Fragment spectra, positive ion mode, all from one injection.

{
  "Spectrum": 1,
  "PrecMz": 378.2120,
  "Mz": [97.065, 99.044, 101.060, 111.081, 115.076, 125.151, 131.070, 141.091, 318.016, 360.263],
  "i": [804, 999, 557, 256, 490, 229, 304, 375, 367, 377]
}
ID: Tentative formulas, best first: C17H32NO8+, score 0.72. Top candidate: [M+NH4]+ of C17H28O8. If C17H32NO8+: assigned ions: 141.091 C8H13O2+, 131.070 C6H11O3+, 115.076 C6H11O2+, 111.081 C7H11O+, 101.060 C5H9O2+, 99.044 C5H7O2+, 97.065 C6H9O+. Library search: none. Observed at 1313 s.

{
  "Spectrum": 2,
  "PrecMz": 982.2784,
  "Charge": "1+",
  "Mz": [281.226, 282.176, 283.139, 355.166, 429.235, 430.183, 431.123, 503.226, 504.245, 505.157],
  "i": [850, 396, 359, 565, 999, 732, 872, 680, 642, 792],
  "ann": ["C21H29+", "", "C11H23O8+", "", "C18H37O11+", "C20H30O10+•", "C21H21NO9+•", "C27H35O9+", "C23H38NO11+", ""]
}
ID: Tentative composition C43H52NO25+. This scan alone may not settle the call. Confidence 0.65. Observed at 1476 s.

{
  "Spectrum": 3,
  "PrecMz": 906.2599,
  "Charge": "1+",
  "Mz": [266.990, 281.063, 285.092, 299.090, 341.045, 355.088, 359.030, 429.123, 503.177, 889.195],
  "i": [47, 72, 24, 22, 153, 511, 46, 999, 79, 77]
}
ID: Likely siloxane background ion. This scan alone may not settle the call. Confidence 0.93. Observed at 1455 s.

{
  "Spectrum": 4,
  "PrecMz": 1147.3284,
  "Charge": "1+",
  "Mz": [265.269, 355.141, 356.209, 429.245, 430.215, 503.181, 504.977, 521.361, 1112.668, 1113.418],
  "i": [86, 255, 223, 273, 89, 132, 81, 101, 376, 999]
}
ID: Tentative composition C54H60NaO26+. Much of the strong signal is not assigned to this ion. Observed at 1287 s.

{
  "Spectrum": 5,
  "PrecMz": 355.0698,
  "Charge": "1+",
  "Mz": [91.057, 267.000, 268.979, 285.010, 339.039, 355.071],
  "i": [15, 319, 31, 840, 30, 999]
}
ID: Likely siloxane background ion. Confidence 0.95. Observed at 1304 s.

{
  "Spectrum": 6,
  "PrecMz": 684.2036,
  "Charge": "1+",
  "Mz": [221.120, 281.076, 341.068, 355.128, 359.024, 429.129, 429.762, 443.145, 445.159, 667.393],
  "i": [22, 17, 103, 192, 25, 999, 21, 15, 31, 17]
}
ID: Likely siloxane background ion. This scan alone may not settle the call. Confidence 0.93. Observed at 1319 s.

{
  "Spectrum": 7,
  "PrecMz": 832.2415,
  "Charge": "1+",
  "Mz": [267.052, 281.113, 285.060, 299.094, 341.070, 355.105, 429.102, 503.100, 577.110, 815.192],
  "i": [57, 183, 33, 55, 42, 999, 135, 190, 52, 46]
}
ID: Likely siloxane background ion. This scan alone may not settle the call. Confidence 0.93. Observed at 1409 s.

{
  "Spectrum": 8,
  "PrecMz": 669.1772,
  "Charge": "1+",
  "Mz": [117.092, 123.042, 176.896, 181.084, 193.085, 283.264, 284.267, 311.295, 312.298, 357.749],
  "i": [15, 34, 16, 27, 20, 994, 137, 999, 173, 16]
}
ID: Tentative formulas, best first: C24H39NaO18P+, score 0.50. Top candidate: [M+Na]+ of C24H39O18P. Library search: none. Observed at 1308 s.

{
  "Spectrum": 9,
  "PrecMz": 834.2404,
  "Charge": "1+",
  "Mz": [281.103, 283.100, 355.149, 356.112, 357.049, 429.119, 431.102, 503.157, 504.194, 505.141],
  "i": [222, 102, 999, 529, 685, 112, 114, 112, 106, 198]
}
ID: Likely siloxane background ion. This scan alone may not settle the call. Confidence 0.93. Observed at 1409 s.

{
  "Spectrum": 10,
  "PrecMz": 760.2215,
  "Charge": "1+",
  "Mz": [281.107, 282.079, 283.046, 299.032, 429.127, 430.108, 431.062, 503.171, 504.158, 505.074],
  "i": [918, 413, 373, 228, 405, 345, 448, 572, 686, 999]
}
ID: Likely siloxane background ion. This scan alone may not settle the call. Confidence 0.93. Observed at 1362 s.

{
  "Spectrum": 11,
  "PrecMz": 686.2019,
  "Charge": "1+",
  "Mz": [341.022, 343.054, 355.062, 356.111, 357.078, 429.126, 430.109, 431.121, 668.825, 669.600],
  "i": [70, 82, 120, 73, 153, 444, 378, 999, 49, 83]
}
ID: Likely siloxane background ion. This scan alone may not settle the call. Confidence 0.93. Observed at 1320 s.

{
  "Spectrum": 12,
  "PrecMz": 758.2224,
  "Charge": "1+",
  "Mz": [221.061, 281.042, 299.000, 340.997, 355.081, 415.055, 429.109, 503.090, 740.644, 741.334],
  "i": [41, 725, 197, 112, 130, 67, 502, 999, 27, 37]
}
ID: Likely siloxane background ion. This scan alone may not settle the call. Confidence 0.93. Observed at 1378 s.

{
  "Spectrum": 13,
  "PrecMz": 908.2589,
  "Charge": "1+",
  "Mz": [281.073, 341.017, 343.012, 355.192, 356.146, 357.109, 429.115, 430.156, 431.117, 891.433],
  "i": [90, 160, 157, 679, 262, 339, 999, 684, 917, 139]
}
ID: Likely siloxane background ion. This scan alone may not settle the call. Confidence 0.93. Observed at 1456 s.

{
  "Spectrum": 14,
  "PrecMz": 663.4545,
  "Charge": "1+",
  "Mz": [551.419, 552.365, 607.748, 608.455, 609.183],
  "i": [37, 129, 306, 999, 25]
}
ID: Ion formula C42H64O4P+; adduct and structure open. This scan alone may not settle the call. Much of the strong signal is not assigned to this ion. Observed at 1279 s.

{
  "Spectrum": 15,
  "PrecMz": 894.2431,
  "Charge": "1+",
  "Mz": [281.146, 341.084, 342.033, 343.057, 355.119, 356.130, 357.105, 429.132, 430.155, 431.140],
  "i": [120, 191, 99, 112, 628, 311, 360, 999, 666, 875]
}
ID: Likely siloxane background ion. This scan alone may not settle the call. Confidence 0.93. Observed at 1431 s.

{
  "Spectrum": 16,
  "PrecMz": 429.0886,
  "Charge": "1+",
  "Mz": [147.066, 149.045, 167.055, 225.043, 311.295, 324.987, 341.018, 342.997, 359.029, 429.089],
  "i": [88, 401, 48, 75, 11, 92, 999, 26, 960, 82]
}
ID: Likely siloxane background ion. Confidence 0.95. Observed at 1310 s.

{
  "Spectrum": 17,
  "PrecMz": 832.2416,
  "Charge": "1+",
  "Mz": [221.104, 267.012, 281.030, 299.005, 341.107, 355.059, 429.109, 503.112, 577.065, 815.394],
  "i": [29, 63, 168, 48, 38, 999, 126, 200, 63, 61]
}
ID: Likely siloxane background ion. This scan alone may not settle the call. Confidence 0.93. Observed at 1428 s.

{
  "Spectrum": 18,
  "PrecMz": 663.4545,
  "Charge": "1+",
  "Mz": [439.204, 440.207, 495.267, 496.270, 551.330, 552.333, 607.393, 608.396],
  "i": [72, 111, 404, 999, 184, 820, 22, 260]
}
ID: Likely Tris(2,4-di-tert-butylphenyl)phosphate, CC(C)(C)c1ccc(OP(=O)(Oc2ccc(C(C)(C)C)cc2C(C)(C)C)Oc2ccc(C(C)(C)C)cc2C(C)(C)C)c(C(C)(C)C)c1 (C42H63O4P, [M+H]+). Observed at 1279 s.

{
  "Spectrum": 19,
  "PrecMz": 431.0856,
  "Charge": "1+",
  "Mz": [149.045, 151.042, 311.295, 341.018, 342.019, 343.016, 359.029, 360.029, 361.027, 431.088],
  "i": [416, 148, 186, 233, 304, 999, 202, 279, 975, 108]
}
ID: Likely metal adduct ion. Confidence 0.54. Observed at 1306 s.

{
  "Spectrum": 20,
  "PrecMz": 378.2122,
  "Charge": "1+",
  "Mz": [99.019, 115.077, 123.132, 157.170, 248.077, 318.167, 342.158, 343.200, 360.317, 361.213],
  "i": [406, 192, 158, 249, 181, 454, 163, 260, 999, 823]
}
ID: Small ions: 157.170 C9H21N2+, 99.019 C3H3N2O2+. No confident formula. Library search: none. Observed at 1300 s.

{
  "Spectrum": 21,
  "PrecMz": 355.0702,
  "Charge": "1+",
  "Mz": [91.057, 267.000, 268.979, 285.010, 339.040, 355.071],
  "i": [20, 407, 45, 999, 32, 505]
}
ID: Likely siloxane background ion. Confidence 0.95. Observed at 1414 s.

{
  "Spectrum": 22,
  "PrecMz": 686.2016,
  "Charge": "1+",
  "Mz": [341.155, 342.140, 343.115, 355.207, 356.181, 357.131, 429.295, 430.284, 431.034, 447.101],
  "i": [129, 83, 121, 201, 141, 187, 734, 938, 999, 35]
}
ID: Likely siloxane background ion. This scan alone may not settle the call. Confidence 0.93. Observed at 1298 s.

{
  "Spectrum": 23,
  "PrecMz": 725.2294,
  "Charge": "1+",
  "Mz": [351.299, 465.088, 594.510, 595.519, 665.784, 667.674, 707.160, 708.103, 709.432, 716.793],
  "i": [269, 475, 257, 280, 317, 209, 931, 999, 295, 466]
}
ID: Tentative composition C33H41O18+. Much of the strong signal is not assigned to this ion. Observed at 1310 s.

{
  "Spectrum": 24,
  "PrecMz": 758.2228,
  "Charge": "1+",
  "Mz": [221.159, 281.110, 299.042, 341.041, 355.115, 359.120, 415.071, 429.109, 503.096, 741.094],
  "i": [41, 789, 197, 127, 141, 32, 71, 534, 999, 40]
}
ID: Likely siloxane background ion. This scan alone may not settle the call. Confidence 0.93. Observed at 1361 s.

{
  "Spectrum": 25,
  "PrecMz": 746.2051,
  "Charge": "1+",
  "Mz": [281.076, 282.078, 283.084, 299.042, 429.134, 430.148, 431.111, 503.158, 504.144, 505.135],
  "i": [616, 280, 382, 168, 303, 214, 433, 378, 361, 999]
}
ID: Likely siloxane background ion. This scan alone may not settle the call. Confidence 0.93. Observed at 1342 s.

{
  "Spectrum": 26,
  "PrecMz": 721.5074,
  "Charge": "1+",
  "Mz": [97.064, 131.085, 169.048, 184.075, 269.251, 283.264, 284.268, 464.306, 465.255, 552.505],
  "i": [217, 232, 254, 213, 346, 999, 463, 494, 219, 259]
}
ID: Tentative composition C38H73O12+. This scan alone may not settle the call. Observed at 1294 s.

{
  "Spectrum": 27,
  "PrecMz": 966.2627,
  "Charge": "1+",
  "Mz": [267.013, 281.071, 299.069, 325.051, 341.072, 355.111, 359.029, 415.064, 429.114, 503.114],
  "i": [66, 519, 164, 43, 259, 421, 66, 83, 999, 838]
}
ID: Likely siloxane background ion. This scan alone may not settle the call. Confidence 0.93. Observed at 1464 s.

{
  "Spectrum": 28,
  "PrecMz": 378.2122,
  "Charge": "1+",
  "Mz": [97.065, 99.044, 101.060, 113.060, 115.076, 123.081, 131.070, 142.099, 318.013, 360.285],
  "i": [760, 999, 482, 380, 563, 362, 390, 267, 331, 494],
  "ann": ["C6H9O+", "C5H7O2+", "C5H9O2+", "C6H9O2+", "C6H11O2+", "C8H11O+", "C6H11O3+", "", "", ""]
}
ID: Tentative composition C17H32NO8+. The call may need more than this one scan. Confidence 0.55. Observed at 1299 s.

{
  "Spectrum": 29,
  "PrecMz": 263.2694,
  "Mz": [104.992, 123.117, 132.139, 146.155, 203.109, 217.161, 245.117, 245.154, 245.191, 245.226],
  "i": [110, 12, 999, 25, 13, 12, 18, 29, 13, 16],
  "ann": ["", "", "C7H18NO+ loss of C7H17NO", "", "", "", "", "", "", ""]
}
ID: Tentative composition C14H35N2O2+. Confidence 0.74. Observed at 1299 s.

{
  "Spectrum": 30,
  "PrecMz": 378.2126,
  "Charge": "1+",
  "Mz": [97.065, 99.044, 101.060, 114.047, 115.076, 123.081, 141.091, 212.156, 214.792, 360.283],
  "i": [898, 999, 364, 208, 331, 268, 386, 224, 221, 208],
  "ann": ["C6H9O+", "C5H7O2+", "C5H9O2+", "C9H6+•", "C6H11O2+", "C8H11O+", "C8H13O2+", "C16H20+•", "", ""]
}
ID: Tentative composition C17H32NO8+. The call may need more than this one scan. Confidence 0.55. Observed at 1280 s.

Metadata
Instrument: LTQ Velos ETD
Run type: blank
Method: LC-MS/MS lipidomics positive mode
Data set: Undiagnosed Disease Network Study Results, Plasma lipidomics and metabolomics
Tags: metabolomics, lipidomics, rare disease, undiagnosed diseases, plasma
